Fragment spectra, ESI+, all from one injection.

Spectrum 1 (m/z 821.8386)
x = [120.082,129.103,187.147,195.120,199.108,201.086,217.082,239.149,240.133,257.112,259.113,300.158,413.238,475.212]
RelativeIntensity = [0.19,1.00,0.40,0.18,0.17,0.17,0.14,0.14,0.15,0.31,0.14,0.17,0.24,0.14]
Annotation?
Fragments with one fitting formula: 120.082 C8H10N+. Possible markers: 120.082 (phenylalanine immonium). No confident formula. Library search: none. RT = 4.8 min

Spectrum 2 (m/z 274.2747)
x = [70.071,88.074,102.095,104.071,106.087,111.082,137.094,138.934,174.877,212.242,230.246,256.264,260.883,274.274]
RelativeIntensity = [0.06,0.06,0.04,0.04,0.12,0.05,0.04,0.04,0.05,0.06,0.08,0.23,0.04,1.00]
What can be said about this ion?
Best ion formula, uncertain: C16H36NO2+. RT = 5.3 min

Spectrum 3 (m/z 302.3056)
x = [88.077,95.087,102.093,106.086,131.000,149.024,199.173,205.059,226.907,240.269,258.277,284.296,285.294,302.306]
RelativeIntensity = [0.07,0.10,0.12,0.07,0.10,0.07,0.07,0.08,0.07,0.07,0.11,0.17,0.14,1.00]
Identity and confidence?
Best ion formula, uncertain: C18H40NO2+. RT = 6.0 min

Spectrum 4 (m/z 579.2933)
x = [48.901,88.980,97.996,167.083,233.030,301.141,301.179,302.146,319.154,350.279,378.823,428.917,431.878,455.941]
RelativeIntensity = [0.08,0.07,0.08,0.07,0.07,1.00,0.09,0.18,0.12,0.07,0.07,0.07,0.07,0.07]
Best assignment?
[2M+Na]+ of C16H22O4; a weak lead is Dibutyl phthalate, CCCCOC(=O)c1ccccc1C(=O)OCCCC or something close to it. This ion alone may not settle the call. Confidence 0.52. RT = 7.2 min

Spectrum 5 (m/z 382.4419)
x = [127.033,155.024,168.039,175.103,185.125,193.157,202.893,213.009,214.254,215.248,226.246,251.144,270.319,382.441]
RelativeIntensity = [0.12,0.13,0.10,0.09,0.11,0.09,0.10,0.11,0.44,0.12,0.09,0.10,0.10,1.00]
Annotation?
Best ion formula, uncertain: C26H56N+. RT = 8.4 min

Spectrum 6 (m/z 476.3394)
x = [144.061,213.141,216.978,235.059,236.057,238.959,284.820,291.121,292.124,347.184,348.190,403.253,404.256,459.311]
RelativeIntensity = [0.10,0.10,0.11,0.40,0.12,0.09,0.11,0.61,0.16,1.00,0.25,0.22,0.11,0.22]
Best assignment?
Neutral losses: NH3 to 459.311. Formula candidates: C28H46NO5+ 0.51. Under C28H46NO5+: fragments: 459.311 C28H43O5+, 403.253 C24H35O5+, 347.184 C20H27O5+, 291.121 C16H19O5+, 236.057 C11H10NO5+, 235.059 C12H11O5+. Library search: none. RT = 9.5 min

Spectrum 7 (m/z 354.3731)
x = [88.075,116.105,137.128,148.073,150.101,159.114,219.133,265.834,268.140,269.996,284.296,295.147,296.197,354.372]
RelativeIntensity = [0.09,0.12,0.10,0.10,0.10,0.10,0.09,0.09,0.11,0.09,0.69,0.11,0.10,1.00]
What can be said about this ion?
Best ion formula, uncertain: C23H48NO+. This scan alone may not settle the call. RT = 9.8 min

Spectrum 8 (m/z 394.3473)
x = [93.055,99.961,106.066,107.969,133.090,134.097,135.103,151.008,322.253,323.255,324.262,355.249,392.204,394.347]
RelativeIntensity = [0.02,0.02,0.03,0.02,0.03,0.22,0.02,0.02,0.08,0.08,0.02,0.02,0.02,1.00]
ann = ["","","C7H8N+","","","C9H12N+","","","C23H32N+ (loss of C5H12)","","","","","precursor"]
Best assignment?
Tentatively DODPA, CC(C)(C)CC(C)(C)c1ccc(Nc2ccc(C(C)(C)CC(C)(C)C)cc2)cc1 (C28H43N, [M+H]+). Class: Benzene and substituted derivatives. Confidence 0.52. RT = 10.1 min.
Candidates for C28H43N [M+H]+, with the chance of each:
- DODPA, CC(C)(C)CC(C)(C)c1ccc(Nc2ccc(C(C)(C)CC(C)(C)C)cc2)cc1, p=52%
- CCC(C)CC(C)(C)c1ccc(Nc2ccc(C(C)(C)CC(C)(C)C)cc2)cc1, p=6%
- none of these, p=42%

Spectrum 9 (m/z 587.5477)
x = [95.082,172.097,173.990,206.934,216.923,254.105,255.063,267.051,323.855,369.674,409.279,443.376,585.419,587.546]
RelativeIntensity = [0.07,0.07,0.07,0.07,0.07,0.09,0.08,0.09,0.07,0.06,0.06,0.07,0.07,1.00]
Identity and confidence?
The ion is C36H72N2NaO2+. This ion alone may not settle the call. RT = 10.3 min

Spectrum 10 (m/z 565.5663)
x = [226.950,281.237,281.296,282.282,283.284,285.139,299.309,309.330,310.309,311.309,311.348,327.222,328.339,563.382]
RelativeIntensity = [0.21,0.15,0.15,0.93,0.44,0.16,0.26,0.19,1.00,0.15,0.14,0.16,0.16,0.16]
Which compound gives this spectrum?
Best ion formula, uncertain: C36H73N2O2+. RT = 10.4 min

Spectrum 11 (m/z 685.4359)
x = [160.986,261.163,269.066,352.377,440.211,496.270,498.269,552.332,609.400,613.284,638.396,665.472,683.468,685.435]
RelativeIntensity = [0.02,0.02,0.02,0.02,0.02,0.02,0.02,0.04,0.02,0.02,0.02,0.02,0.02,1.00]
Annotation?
Best ion formula, uncertain: C42H63NaO4P+. This ion alone may not settle the call. RT = 11.4 min

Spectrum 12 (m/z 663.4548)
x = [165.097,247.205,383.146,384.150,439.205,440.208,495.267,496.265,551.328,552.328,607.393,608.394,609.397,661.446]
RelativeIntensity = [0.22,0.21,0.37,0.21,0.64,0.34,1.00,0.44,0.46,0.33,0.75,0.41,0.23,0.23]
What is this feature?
Likely formula C42H63O4P ([M+H]+, ion C42H64O4P+). RT = 11.4 min

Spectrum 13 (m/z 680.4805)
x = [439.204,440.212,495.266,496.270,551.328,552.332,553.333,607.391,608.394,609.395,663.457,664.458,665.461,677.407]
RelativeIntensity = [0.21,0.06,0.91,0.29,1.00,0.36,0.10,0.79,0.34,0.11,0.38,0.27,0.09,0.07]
ann = ["C26H32O4P+","","C30H40O4P+","","C34H48O4P+","","","C38H56O4P+ (loss of C4H11N)","","","C42H64O4P+ (loss of NH3)","","",""]
What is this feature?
Likely Tris(2,4-di-tert-butylphenyl)phosphate, CC(C)(C)c1ccc(OP(=O)(Oc2ccc(C(C)(C)C)cc2C(C)(C)C)Oc2ccc(C(C)(C)C)cc2C(C)(C)C)c(C(C)(C)C)c1 (C42H63O4P, [M+NH4]+). Class: Organic phosphoric acids and derivatives. Confidence 0.79. RT = 11.4 min.
Candidates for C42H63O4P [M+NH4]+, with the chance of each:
- Tris(2,4-di-tert-butylphenyl)phosphate, CC(C)(C)c1ccc(OP(=O)(Oc2ccc(C(C)(C)C)cc2C(C)(C)C)Oc2ccc(C(C)(C)C)cc2C(C)(C)C)c(C(C)(C)C)c1, p=79%
- none of these, p=21%

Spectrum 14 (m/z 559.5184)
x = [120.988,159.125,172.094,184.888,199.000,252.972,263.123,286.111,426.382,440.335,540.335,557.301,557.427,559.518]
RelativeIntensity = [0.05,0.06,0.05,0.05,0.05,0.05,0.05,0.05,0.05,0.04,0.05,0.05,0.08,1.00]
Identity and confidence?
Best ion formula, uncertain: C34H68N2NaO2+. This ion alone may not settle the call. RT = 12.8 min

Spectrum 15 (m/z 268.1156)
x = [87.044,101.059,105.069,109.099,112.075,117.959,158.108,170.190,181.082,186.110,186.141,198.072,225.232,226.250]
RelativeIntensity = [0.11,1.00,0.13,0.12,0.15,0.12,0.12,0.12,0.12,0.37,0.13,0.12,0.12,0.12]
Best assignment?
Fragments with one fitting formula: 87.044 C4H7O2+. No confident formula. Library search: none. RT = 12.9 min

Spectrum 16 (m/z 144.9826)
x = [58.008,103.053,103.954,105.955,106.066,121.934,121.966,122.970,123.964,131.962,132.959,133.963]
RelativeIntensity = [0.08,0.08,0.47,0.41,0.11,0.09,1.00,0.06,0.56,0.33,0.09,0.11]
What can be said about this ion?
Reads as inorganic or metal-containing ion. Confidence 0.80. RT = 14.0 min

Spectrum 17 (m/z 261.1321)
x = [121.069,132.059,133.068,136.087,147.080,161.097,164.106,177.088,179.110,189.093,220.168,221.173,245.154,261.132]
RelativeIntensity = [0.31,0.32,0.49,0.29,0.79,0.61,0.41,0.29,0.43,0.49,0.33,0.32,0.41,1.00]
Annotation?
Formula candidates: C12H21O6+ 0.10. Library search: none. RT = 14.0 min

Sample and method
Mass spectrometer: maXis
Method: RPLC positive mode, maXis impact HD
Run type: blank
Data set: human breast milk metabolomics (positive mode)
Tags: breast milk, prenatal, drugs
Accession: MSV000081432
